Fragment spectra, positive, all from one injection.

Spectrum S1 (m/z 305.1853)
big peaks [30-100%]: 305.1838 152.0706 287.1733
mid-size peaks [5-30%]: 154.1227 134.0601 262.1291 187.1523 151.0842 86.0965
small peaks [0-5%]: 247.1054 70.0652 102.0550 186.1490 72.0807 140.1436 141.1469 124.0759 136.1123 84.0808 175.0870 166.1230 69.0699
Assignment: Neutral losses: H2O to 287.1733. Fragments with one fitting formula: 154.1227 C9H16NO+, 152.0706 C8H10NO2+, 140.1436 C9H18N+, 136.1123 C9H14N+, 124.0759 C7H10NO+, 102.0550 C4H8NO2+, 86.0965 C5H12N+, 84.0808 C5H10N+, 72.0807 C4H10N+, 70.0652 C4H8N+. No formula scored well. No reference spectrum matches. Retention time: 5.4 min.

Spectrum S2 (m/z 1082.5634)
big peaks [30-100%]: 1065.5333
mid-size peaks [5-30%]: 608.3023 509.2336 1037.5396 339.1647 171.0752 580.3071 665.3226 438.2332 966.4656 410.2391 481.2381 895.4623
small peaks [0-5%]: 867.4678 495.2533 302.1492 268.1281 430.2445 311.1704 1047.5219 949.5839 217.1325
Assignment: Ion formula probably C55H76N11O12+. Another ion of the same compound would help confirm this. Retention time: 5.4 min.

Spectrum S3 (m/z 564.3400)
big peaks [30-100%]: 217.1339 [C13H17N2O+] 120.0809 [C8H10N+] 127.0867 [C6H11N2O+] 410.2076 [C25H30O5+•] 245.1288 [C14H17N2O2+] 155.0816 [C7H11N2O2+]
mid-size peaks [5-30%]: 86.0964 [C5H12N+] 373.2238 159.1130 [C7H15N2O2+] 313.1551 [C18H21N2O3+] 302.1503 [C16H20N3O3+] 187.1080 [C8H15N2O3+] 233.1652 [C14H21N2O+] 254.1502 [C12H20N3O3+] 300.1919 [C14H26N3O4+] 401.2183 [C21H29N4O4+] 467.2278 274.1555 [C15H20N3O2+] 267.1346 [C13H19N2O4+] 261.1602 [C15H21N2O2+] 249.1235 [C13H17N2O3+] 362.2071 [C19H28N3O4+]
Assignment: C28H46N5O7+; most likely C28H45N5O7 as [M+H]+. No structure assigned. (p = 0.79). Retention time: 5.4 min.

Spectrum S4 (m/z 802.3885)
big peaks [30-100%]: 227.1027 [C10H15N2O4+] 342.1664 120.0806 [C8H10N+] 199.1078 [C9H15N2O3+] 330.1815 [C18H24N3O3+]
mid-size peaks [5-30%]: 159.0916 [C10H11N2+] 348.1918 284.1401 [C16H18N3O2+] 687.3719 116.0704 [C5H10NO2+] 433.2819 412.1991 461.2764 256.1446 [C15H18N3O+] 340.1870 455.2509 130.0649 [C9H8N+] 470.2190 183.1129 [C9H15N2O2+] 183.1492 [C10H19N2O+]
small peaks [0-5%]: 170.0601 [C11H8NO+] 207.1128 [C11H15N2O2+]
Assignment: C40H52N9O9+; most likely C40H51N9O9 as [M+H]+. No structure assigned. Class: Polypeptides. A better scan would help confirm this. (p = 0.86). Retention time: 5.4 min.
Ranked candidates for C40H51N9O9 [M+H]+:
0.14 CC(C)C(NC(=O)C(CCC(N)=O)NC(=O)C(Cc1c[nH]c2ccccc12)NC(=O)C1CCCN1C(=O)C(N)Cc1c[nH]c2ccccc12)C(=O)NC(CO)C(=O)O (in silico)
0.86 not listed

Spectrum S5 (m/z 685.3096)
big peaks [30-100%]: 412.1986 [C21H26N5O4+] 284.1399 [C16H18N3O2+] 181.1336 [C10H17N2O+] 256.1446 [C15H18N3O+] 627.3494 209.1285 [C11H17N2O2+] 159.0916 [C10H11N2+] 125.0708 [C6H9N2O+] 365.2185 308.1973 [C16H26N3O3+]
mid-size peaks [5-30%]: 301.1662 [C16H21N4O2+] 350.1031 263.1390 [C14H19N2O3+] 315.1456 [C16H19N4O3+] 274.1190 [C14H16N3O3+] 298.1189 [C16H16N3O3+] 127.0866 [C6H11N2O+] 415.1665 229.1551 [C11H21N2O3+] 187.0866 [C11H11N2O+] 84.0806 [C5H10N+] 120.0806 [C8H10N+]
Assignment: Ion formula probably C35H41N8O7+. (p = 0.59). Retention time: 5.4 min.

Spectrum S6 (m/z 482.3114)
big peaks [30-100%]: 70.0654 [C4H8N+] 86.0968 [C5H12N+] 335.2401 72.0811 [C4H10N+] 120.0815 [C8H10N+]
mid-size peaks [5-30%]: 317.2299 84.0813 [C5H10N+] 410.2732 209.1340 227.1456 253.1608 129.1033 110.0719 86.0604 [C4H8NO+] 229.1574 235.1485 [C18H19+] 116.0711 [C5H10NO2+] 353.2514 132.0661 [C5H10NO3+] 126.0225 323.2139 183.1502
Assignment: C26H44NO7+; most likely C26H43NO7 as [M+H]+. No structure assigned. (p = 0.75). Retention time: 5.4 min.
Ranked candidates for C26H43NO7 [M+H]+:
0.07 CC(CCC(=O)NCC(=O)O)C1CCC2C3C(O)C(O)C4CC(O)CCC4(C)C3CC(O)C12C (in silico)
0.06 CC(CCC(=O)NCC(=O)O)C1CCC2C3C(O)CC4C(O)C(O)CCC4(C)C3CC(O)C12C
0.03 CC(CCC(=O)NCC(=O)O)C1CCC2C3C(O)CC4CC(O)CC(O)C4(C)C3CC(O)C12C (in silico)
0.84 not listed

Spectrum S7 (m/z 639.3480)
big peaks [30-100%]: 639.3470 [C31H48N6NaO7+ (precursor)] 526.2644 568.3122 86.0961 [C5H12N+]
mid-size peaks [5-30%]: 229.1549 [C11H21N2O3+] 379.1965 84.0805 [C5H10N+] 213.1600 [C11H21N2O2+] 215.1390 [C10H19N2O3+] 185.1650 [C10H21N2O+] 312.2288 471.2575 425.2543 120.0804 [C8H10N+] 140.0705 [C7H10NO2+] 169.1332 [C9H17N2O+] 230.1580 129.1021 [C6H13N2O+] 183.1490 [C10H19N2O+] 197.1282 [C10H17N2O2+] 127.0862 [C6H11N2O+] 116.0702 [C5H10NO2+]
Assignment: C31H48N6NaO7+; most likely C31H48N6O7 as [M+Na]+. No structure assigned. Class: Polypeptides. Another ion of the same compound would help confirm this. (p = 0.89). Retention time: 5.4 min.

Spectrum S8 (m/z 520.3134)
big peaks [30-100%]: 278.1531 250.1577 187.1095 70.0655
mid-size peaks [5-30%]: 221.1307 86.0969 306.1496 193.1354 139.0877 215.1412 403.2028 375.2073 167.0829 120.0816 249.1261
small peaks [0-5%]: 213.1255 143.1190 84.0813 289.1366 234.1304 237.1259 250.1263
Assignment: Ion formula C26H42N5O6+; adduct and structure open. A better scan would help confirm this. Retention time: 5.4 min.

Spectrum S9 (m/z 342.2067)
big peaks [30-100%]: 180.1748 [C12H22N+] 123.0441 [C7H7O2+] 178.1594 [C12H20N+] 179.1640 147.0442 [C9H7O2+] 119.0493 [C8H7O+] 150.1280 [C10H16N+] 136.1122 [C9H14N+]
mid-size peaks [5-30%]: 165.0550 [C9H9O3+] 163.1484 [C12H19+] 107.0856 [C8H11+] 121.1013 [C9H13+] 93.0699 [C7H9+] 107.0492 [C7H7O+] 164.1437 [C11H18N+] 95.0492 [C6H7O+] 124.0476 208.1336 [C12H18NO2+] 194.1178 [C11H16NO2+] 148.0760 [C9H10NO+] 120.0527 108.0810 [C7H10N+]
Assignment: Ion formula probably C21H28NO3+. (p = 0.80). Retention time: 5.4 min.

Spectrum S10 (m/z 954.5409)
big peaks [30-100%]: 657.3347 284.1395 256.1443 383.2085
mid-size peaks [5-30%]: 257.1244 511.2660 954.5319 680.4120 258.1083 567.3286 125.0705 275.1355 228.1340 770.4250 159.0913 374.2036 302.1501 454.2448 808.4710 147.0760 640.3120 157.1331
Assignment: Fragments with one fitting formula: 159.0913 C10H11N2+, 147.0760 C5H11N2O3+. No formula scored well. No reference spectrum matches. Retention time: 5.5 min.

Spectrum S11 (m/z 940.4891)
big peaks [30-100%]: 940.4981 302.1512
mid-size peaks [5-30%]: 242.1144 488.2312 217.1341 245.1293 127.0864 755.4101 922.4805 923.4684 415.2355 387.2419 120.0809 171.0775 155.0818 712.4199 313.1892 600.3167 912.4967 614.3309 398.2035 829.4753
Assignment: Neutral losses: H2O to 922.4805. Fragments with one fitting formula: 155.0818 C7H11N2O2+, 127.0864 C6H11N2O+, 120.0809 C8H10N+. No formula scored well. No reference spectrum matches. Retention time: 5.5 min.

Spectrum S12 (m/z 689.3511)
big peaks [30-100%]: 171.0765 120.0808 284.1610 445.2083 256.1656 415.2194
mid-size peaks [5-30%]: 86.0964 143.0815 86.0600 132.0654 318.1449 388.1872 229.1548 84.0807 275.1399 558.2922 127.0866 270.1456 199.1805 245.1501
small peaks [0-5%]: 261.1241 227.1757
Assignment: Fragments with one fitting formula: 171.0765 C7H11N2O3+, 143.0815 C6H11N2O2+, 132.0654 C5H10NO3+, 127.0866 C6H11N2O+, 120.0808 C8H10N+, 86.0964 C5H12N+, 86.0600 C4H8NO+, 84.0807 C5H10N+. Candidate ion formulas, none certain: C33H49N6O10+ 0.08. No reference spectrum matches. Retention time: 5.6 min.

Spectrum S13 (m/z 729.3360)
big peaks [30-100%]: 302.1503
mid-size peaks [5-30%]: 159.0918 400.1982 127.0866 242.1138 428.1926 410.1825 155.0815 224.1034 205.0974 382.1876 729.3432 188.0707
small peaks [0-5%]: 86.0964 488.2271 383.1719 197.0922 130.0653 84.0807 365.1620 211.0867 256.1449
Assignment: Fragments with one fitting formula: 159.0918 C10H11N2+, 155.0815 C7H11N2O2+, 127.0866 C6H11N2O+. No formula scored well. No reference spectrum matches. Retention time: 5.6 min.

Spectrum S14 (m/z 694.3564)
big peaks [30-100%]: 127.0866 [C6H11N2O+] 86.0964 [C5H12N+] 155.0818 [C7H11N2O2+] 410.2097 [C24H24N7+] 217.1345 [C13H17N2O+] 183.1497 [C10H19N2O+] 120.0809 [C8H10N+] 328.2243 467.2317 84.0807 [C5H10N+] 169.0977 [C8H13N2O2+] 302.1518
mid-size peaks [5-30%]: 245.1297 313.1559 [C18H21N2O3+] 169.1339 [C9H17N2O+] 268.1667 197.1285 [C10H17N2O2+] 254.1508 [C12H20N3O3+] 141.1022 [C7H13N2O+] 211.1449 [C11H19N2O2+] 529.2805 566.2986 [C30H40N5O6+]
Assignment: Ion formula probably C35H48N7O8+. (p = 0.57). Retention time: 5.6 min.

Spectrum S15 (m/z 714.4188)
big peaks [30-100%]: 217.1341 [C13H17N2O+] 120.0809 [C8H10N+] 528.3175 [C28H42N5O5+] 500.3227 245.1290 [C14H17N2O2+] 302.1506 [C16H20N3O3+] 567.3504 [C27H47N6O7+] 387.2402 [C21H31N4O3+] 714.4146 [C36H56N7O8+ (precursor)] 415.2350 [C22H31N4O4+] 86.0964 [C5H12N+] 127.0867 [C6H11N2O+] 187.1081 [C8H15N2O3+]
mid-size peaks [5-30%]: 155.0817 [C7H11N2O2+] 242.1503 [C11H20N3O3+] 470.2971 [C22H40N5O6+] 342.1818 [C19H24N3O3+] 455.2666 [C25H35N4O4+] 370.2135 [C21H28N3O3+] 339.2031 [C16H27N4O4+] 183.1496 [C10H19N2O+] 583.3236 [C30H43N6O6+]
Assignment: Ion formula probably C36H56N7O8+. (p = 0.83). Retention time: 5.6 min.

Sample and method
Organism or sample type: Burkholderia
Mass spectrometer: Orbitrap ID-X
Preparation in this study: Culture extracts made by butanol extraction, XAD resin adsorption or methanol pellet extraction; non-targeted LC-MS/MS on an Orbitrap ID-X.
Extract: butanol
Medium: 2S4G
Method: Orbitrap ID-X LC-MS/MS
Title: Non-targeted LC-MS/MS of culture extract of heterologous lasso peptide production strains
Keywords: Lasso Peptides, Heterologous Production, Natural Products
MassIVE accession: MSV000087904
